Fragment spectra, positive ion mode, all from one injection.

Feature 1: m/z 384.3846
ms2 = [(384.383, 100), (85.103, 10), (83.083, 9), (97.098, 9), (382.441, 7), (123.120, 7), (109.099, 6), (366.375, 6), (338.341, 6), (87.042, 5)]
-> Mass differences fit C2H6O to 338.341. Retention time: 537 s.

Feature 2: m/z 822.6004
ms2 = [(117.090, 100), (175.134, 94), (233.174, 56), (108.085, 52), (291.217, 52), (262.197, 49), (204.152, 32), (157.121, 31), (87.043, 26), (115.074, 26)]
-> Small ions: 157.121 C9H17O2+, 117.090 C6H13O2+, 115.074 C6H11O2+, 87.043 C4H7O2+. Retention time: 537 s.

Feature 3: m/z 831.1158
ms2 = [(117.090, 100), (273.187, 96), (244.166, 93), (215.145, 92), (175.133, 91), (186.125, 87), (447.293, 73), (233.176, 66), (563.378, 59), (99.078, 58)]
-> Small ions: 117.090 C6H13O2+. Retention time: 537 s.

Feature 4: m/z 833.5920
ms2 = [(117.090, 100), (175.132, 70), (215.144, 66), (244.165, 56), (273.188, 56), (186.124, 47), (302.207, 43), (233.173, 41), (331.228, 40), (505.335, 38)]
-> Not annotated. Retention time: 538 s.

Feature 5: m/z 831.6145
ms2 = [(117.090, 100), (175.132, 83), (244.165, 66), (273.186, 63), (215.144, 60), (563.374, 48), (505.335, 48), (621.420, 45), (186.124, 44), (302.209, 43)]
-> Small ions: 117.090 C6H13O2+. Retention time: 538 s.

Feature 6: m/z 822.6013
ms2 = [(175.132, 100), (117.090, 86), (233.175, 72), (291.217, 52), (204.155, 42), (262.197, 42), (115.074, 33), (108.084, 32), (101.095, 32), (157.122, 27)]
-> Small ions: 157.122 C9H17O2+, 115.074 C6H11O2+. Retention time: 539 s.

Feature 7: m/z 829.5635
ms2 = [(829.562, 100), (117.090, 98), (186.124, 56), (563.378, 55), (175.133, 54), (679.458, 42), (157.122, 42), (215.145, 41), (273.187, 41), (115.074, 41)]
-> Small ions: 117.090 C6H13O2+, 115.074 C6H11O2+. Retention time: 540 s.

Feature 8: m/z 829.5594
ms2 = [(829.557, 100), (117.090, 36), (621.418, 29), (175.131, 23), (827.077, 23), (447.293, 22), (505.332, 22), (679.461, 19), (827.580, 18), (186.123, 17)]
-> Small ions: 117.090 C6H13O2+. Retention time: 542 s.

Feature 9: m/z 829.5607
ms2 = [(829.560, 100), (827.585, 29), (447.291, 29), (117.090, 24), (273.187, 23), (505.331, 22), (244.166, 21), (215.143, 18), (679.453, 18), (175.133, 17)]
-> Small ions: 117.090 C6H13O2+. Retention time: 543 s.

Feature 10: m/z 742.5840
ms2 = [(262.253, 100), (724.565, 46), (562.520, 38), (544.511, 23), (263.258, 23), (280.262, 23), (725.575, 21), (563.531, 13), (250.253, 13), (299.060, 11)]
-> Ion formula C42H80NO9+; adduct and structure open. Retention time: 543 s.

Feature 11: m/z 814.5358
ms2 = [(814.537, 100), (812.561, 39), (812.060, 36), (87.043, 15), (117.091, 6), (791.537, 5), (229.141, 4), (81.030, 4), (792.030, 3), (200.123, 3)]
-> Small ions: 117.091 C6H13O2+, 87.043 C4H7O2+. Retention time: 543 s.

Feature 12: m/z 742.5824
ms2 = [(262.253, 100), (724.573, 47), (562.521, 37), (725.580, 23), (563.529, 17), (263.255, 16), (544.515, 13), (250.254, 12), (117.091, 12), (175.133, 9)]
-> Ion formula C42H80NO9+; adduct and structure open. A better scan would help confirm this. Retention time: 543 s.

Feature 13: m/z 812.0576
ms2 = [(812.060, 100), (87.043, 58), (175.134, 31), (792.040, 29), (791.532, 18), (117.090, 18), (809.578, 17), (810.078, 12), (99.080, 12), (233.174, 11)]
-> Small ions: 117.090 C6H13O2+, 99.080 C6H11O+, 87.043 C4H7O2+. Retention time: 543 s.

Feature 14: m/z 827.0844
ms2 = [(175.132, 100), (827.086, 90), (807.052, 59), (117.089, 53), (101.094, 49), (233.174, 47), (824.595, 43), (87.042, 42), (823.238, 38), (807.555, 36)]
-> No annotation. Retention time: 544 s.

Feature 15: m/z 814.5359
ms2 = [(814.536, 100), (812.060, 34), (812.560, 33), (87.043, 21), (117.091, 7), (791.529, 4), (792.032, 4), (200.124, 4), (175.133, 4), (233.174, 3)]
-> Small ions: 117.091 C6H13O2+, 87.043 C4H7O2+. Retention time: 544 s.

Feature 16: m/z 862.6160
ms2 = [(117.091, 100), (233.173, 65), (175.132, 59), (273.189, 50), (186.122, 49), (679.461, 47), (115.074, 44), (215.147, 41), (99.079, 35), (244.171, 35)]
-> Small ions: 117.091 C6H13O2+, 115.074 C6H11O2+. Retention time: 545 s.

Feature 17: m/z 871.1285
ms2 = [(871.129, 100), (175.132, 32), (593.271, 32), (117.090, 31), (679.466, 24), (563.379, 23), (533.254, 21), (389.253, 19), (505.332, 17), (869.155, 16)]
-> Small ions: 117.090 C6H13O2+. Retention time: 546 s.

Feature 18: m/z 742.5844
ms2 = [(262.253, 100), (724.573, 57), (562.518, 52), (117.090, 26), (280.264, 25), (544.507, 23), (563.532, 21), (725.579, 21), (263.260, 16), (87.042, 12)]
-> Ion formula C42H80NO9+; adduct and structure open. A better scan would help confirm this. Retention time: 547 s.

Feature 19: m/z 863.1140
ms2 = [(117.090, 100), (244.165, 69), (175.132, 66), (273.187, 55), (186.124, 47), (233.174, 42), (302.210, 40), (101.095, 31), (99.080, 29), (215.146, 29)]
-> Small ions: 117.090 C6H13O2+, 99.080 C6H11O+. Retention time: 548 s.

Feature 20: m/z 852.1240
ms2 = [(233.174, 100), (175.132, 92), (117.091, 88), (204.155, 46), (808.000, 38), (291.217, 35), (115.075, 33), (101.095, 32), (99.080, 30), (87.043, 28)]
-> Small ions: 101.095 C6H13O+, 99.080 C6H11O+, 87.043 C4H7O2+. Retention time: 549 s.

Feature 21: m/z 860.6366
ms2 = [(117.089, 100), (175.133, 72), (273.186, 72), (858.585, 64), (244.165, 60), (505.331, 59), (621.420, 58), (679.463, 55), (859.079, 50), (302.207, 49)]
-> Unknown. Retention time: 550 s.

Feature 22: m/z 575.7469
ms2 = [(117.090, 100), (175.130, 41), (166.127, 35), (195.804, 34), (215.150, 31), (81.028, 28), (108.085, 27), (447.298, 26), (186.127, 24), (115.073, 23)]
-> Small ions: 117.090 C6H13O2+. Retention time: 550 s.

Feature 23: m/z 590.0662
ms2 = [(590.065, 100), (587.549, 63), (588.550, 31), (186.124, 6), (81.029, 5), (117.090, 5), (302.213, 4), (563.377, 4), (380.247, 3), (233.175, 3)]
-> Reads as inorganic or metal-containing ion. Confidence 0.80. Retention time: 550 s.

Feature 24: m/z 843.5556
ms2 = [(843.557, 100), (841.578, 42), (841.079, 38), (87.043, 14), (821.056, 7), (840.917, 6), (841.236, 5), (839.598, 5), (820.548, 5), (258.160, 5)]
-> Small ions: 87.043 C4H7O2+. Retention time: 552 s.

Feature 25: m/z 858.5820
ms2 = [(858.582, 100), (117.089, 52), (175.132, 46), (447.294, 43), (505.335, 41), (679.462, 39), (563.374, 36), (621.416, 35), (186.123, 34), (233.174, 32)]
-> No confident match or formula. Retention time: 552 s.

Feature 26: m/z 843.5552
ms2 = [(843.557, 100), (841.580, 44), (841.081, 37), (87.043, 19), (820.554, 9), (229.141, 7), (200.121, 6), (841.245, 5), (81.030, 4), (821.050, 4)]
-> Small ions: 87.043 C4H7O2+. Retention time: 553 s.

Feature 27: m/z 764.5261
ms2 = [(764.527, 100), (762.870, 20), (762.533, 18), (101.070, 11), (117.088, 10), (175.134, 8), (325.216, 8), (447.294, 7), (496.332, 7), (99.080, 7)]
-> Small ions: 101.070 C4H9N2O+, 99.080 C6H11O+. Retention time: 553 s.

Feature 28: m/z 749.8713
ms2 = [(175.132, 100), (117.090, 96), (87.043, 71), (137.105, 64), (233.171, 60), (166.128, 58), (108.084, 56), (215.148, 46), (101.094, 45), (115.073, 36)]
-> Small ions: 117.090 C6H13O2+, 87.043 C4H7O2+. Retention time: 555 s.

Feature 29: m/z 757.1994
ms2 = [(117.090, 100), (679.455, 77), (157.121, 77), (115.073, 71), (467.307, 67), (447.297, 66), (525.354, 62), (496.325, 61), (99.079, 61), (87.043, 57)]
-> Small ions: 157.121 C9H17O2+, 117.090 C6H13O2+. Retention time: 555 s.

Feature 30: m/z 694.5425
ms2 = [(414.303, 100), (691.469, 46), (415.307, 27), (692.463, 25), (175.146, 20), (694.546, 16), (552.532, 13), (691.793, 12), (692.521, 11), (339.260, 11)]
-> Tentative composition C44H72NO5+. A better scan would help confirm this. Retention time: 555 s.

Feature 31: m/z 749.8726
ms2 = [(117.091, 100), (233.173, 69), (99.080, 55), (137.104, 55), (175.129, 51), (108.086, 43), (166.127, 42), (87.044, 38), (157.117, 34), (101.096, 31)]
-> Small ions: 117.091 C6H13O2+, 99.080 C6H11O+. Retention time: 556 s.

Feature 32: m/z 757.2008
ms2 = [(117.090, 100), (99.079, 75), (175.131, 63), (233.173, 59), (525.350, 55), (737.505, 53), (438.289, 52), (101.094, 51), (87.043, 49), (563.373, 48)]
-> Small ions: 117.090 C6H13O2+, 87.043 C4H7O2+. Retention time: 557 s.

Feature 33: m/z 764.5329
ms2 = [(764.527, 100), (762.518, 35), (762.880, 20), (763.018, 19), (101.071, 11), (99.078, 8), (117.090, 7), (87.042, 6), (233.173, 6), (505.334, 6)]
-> Small ions: 117.090 C6H13O2+, 101.071 C4H9N2O+. Retention time: 557 s.

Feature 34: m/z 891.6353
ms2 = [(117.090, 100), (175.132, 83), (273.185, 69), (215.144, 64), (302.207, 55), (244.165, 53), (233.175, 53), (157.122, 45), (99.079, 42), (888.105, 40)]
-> Small ions: 157.122 C9H17O2+, 117.090 C6H13O2+. Retention time: 558 s.

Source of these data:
Sample origin: Homo sapiens
Mass spectrometer: maXis
Preparation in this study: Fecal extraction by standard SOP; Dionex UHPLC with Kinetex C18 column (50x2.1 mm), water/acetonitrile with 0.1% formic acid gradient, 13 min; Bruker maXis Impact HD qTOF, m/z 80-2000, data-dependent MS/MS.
Material: feces
Project: Danone fermentation study
Repository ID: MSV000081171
